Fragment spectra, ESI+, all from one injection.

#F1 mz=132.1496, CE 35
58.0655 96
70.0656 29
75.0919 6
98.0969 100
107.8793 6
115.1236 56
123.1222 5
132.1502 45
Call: Composition C6H18N3+; not identified further. Likely class: Organonitrogen compounds. Eluted at 35 s.
Fragment ions: 132.1502: precursor | 115.1236: C6H15N2+ (loss of NH3) | 75.0919: C3H11N2+ (loss of C3H7N) | 70.0656: C4H8N+ (loss of C2H10N2) | 58.0655: C3H8N+ (loss of C3H10N2)

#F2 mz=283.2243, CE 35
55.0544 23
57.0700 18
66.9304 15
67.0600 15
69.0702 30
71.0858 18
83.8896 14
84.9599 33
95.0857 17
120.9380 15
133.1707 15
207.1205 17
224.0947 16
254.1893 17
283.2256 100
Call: Composition C15H32NaO3+; not identified further. This ion alone may not settle the call. Eluted at 32 s.

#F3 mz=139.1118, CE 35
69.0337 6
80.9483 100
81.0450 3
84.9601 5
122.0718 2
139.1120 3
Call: Best ion formula, uncertain: C9H15O+. Some main peaks are unassigned, so the spectrum may be mixed. Eluted at 38 s.

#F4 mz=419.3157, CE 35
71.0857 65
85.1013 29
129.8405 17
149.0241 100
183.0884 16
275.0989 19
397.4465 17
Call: [M+H]+ of C26H42O4; probably Diisononyl phthalate, CC(C)CCCCCCOC(=O)c1ccccc1C(=O)OCCCCCCC(C)C or a near isomer. Likely class: Benzene and substituted derivatives. Eluted at 36 s.
Possible structures for C26H42O4 [M+H]+ (probability): 0.40 Diisononyl phthalate, CC(C)CCCCCCOC(=O)c1ccccc1C(=O)OCCCCCCC(C)C | 0.09 Bis(3,5,5-trimethylhexyl) phthalate, CC(CCOC(=O)c1ccccc1C(=O)OCCC(C)CC(C)(C)C)CC(C)(C)C | 0.05 bis(2,4-dimethylheptyl) benzene-1,2-dicarboxylate, CCCC(C)CC(C)COC(=O)c1ccccc1C(=O)OCC(C)CC(C)CCC | 0.04 Dinonyl phthalate, CCCCCCCCCOC(=O)c1ccccc1C(=O)OCCCCCCCCC | 0.42 something else
Fragment ions: 149.0241: C8H5O3+ | 85.1013: C6H13+ | 71.0857: C5H11+

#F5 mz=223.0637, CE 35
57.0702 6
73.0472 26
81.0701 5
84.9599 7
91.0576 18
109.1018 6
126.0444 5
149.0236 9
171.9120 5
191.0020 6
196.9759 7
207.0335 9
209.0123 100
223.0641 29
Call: Likely metal adduct ion. Eluted at 34 s.

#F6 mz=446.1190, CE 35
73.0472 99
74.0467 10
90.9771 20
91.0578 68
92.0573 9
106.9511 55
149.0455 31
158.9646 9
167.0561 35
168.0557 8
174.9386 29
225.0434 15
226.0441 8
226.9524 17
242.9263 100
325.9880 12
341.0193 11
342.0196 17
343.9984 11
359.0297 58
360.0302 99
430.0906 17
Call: Likely siloxane background ion. Eluted at 35 s.

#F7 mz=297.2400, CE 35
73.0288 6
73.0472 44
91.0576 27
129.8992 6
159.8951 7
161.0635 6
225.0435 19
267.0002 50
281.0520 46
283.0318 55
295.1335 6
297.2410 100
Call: Composition C16H34NaO3+; not identified further. This ion alone may not settle the call. Some main peaks are unassigned, so the spectrum may be mixed. The spectrum may be mixed. Eluted at 32 s.

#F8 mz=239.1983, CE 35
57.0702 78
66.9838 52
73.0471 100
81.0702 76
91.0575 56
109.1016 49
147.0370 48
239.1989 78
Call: Likely siloxane background ion. A better scan would help confirm this. Eluted at 42 s.

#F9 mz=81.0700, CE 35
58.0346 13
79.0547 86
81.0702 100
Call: Composition C6H9+; not identified further. A better scan would help confirm this. Eluted at 45 s.

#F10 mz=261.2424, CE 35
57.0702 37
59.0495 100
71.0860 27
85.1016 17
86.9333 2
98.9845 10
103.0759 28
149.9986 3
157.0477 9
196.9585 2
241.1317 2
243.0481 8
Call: [M+H]+ of C15H32O3; a weak lead is 1-[2-(2-methoxyethoxy)ethoxy]decane, CCCCCCCCCCOCCOCCOC or something close to it. Likely class: Organooxygen compounds. Eluted at 45 s.
Possible structures for C15H32O3 [M+H]+ (probability): 0.61 1-[2-(2-methoxyethoxy)ethoxy]decane, CCCCCCCCCCOCCOCCOC | 0.39 something else
Fragment ions: 103.0759: C5H11O2+ | 85.1016: C6H13+ | 71.0860: C5H11+ | 59.0495: C3H7O+ | 57.0702: C4H9+

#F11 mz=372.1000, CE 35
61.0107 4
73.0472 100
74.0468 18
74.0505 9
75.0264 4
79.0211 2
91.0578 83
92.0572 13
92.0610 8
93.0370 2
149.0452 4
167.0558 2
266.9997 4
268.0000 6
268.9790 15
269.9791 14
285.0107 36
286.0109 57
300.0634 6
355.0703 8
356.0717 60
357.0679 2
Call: Likely metal adduct ion. A better scan would help confirm this. Eluted at 33 s.

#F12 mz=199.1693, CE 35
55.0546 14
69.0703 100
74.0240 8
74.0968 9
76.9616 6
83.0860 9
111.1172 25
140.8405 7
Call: Likely formula C12H22O2 ([M+H]+, ion C12H23O2+). Eluted at 36 s.
Fragment ions: 111.1172: C8H15+ (loss of C4H8O2) | 83.0860: C6H11+ | 69.0703: C5H9+ | 55.0546: C4H7+

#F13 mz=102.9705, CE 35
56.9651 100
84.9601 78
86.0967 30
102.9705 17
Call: Likely inorganic or metal-containing ion. Eluted at 35 s.

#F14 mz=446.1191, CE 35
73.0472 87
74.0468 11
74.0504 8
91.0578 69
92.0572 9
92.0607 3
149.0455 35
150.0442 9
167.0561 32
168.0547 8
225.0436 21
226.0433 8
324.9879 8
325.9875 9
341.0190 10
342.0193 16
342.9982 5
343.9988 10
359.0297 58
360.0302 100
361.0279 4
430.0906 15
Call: Likely siloxane background ion. Eluted at 44 s.

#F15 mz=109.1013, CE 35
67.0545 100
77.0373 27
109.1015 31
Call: Composition C8H13+; not identified further. A better scan would help confirm this. Eluted at 32 s.
Fragment ions: 109.1015: precursor | 67.0545: C5H7+ (loss of C3H6)

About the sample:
Organism: Vibrio cholerae
Mass spectrometer: Thermo Fusion Orbitrap
Sample: strain: N16961 background; method: rp pos; material: bacterial cells; factor: mutanat; sample source: Bacterial origin
Data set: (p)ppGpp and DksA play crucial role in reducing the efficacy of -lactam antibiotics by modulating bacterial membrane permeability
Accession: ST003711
